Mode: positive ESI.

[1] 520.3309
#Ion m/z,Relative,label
84.086,919,
108.101,1041,
120.081,2083,
121.087,1182,
127.051,938,
129.101,2571,
130.089,1219,
133.089,10000,
134.825,863,
136.073,1116,
147.113,1313,
155.084,1004,
177.112,3208,C8H17O4+
186.090,788,
196.107,900,
213.089,882,
238.915,1013,
240.136,854,
241.084,788,
249.101,769,
263.158,826,
285.126,816,
352.032,1135,
361.951,900,
377.013,938,
395.211,1004,
503.305,2242,C22H47O12+ (loss of NH3)
504.307,1182,
Which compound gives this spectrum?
Ion formula probably C22H50NO12+. Likely class: Organooxygen compounds. (p = 0.75). RT 2.9 min.

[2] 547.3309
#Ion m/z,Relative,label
87.044,580,C4H7O2+
89.061,5571,
117.093,1152,
131.074,1217,
132.081,773,
133.087,10000,C6H13O3+
134.091,1005,
141.106,689,
143.117,882,
151.099,612,
159.092,766,
171.110,592,
177.113,2917,C8H17O4+
187.085,747,
187.145,831,
199.179,695,
216.092,927,
265.162,573,
271.130,792,
274.113,889,
284.166,625,
318.090,625,
339.148,1217,
362.157,682,
382.178,708,
383.693,676,
441.116,682,
523.278,625,
Identity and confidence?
[M+H]+ of C24H50O13, probably dodecaethylene glycol, OCCOCCOCCOCCOCCOCCOCCOCCOCCOCCOCCOCCO. Likely class: Organooxygen compounds. (p = 0.82). RT 3.4 min.
Chance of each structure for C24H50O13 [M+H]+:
- dodecaethylene glycol, OCCOCCOCCOCCOCCOCCOCCOCCOCCOCCOCCOCCO: 82%
- OCCOCCOCCOCCOCCOCCCCOCCOCCOCCOCCOCCOO: 5%
- none of these: 13%

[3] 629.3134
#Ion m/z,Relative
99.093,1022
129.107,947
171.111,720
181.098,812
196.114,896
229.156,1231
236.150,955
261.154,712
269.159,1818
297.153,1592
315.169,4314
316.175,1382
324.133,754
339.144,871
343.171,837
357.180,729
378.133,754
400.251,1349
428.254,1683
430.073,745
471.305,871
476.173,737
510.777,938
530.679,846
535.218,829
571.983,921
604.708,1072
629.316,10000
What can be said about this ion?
Ion formula probably C26H54KO14+. Another ion of the same compound would help confirm this. RT 3.6 min.

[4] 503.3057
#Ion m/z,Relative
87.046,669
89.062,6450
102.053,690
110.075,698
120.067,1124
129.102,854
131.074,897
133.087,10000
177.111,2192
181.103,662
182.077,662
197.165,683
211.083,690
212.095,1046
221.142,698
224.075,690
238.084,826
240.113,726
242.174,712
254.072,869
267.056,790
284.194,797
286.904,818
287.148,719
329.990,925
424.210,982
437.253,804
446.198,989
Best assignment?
Composition C22H47O12+; not identified further. RT 3.2 min.

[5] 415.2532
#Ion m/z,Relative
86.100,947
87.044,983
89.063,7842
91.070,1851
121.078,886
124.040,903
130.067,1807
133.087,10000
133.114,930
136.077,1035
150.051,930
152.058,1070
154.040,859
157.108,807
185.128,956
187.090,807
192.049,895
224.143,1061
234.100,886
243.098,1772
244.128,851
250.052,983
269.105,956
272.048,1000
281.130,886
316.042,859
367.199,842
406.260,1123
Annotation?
[M+H]+ of C18H38O10, probably Nonaethylene glycol, OCCOCCOCCOCCOCCOCCOCCOCCOCCO. Much of the strong signal is not assigned to this ion. RT 3.2 min.

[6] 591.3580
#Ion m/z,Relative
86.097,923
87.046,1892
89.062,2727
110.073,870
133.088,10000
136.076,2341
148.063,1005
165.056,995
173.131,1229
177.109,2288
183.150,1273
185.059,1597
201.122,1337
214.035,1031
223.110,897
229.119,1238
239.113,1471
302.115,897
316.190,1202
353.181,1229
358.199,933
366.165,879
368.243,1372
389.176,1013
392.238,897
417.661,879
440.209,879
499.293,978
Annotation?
Composition C26H55O14+; not identified further. A better scan would help confirm this. Much of the strong signal is not assigned to this ion. RT 3.4 min.

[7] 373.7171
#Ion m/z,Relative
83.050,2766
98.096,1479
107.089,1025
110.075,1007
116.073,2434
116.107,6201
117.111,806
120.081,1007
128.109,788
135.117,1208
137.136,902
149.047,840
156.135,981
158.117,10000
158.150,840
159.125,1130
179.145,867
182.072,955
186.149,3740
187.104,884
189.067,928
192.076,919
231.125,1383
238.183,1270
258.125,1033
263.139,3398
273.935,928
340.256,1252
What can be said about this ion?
Low-mass fragments fit 135.117 C10H15+, 120.081 C8H10N+, 116.107 C6H14NO+, 98.096 C6H12N+. Formula: undetermined. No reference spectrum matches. RT 3.8 min.

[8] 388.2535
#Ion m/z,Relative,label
86.098,470,
87.044,845,C4H7O2+
89.062,8623,
110.074,1066,
129.103,1978,
132.108,450,
133.087,10000,C6H13O3+
143.119,710,
159.096,547,
177.111,1486,C8H17O4+
178.126,561,
188.074,492,
195.126,453,
250.050,459,
327.200,724,
371.228,1630,C16H35O9+ (loss of NH3)
Best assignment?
[M+NH4]+ of C16H34O9, probably Octaethylene glycol, OCCOCCOCCOCCOCCOCCOCCOCCO. Likely class: Organooxygen compounds. A better scan would help confirm this. (p = 0.85). RT 0.6 min.
Chance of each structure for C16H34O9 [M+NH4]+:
- Octaethylene glycol, OCCOCCOCCOCCOCCOCCOCCOCCO: 85%
- none of these: 15%

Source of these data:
Source: Homo sapiens
Instrument: maXis
Preparation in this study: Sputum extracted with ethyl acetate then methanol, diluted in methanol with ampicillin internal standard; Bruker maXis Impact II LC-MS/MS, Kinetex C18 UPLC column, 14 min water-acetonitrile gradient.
This injection: method: Bruker maXis Impact II, C18 reversed-phase LC-MS/MS; clinical group: cystic fibrosis; material: sputum; extract: ethyl acetate and methanol
Project: Longitudinal CF Sputum Samples
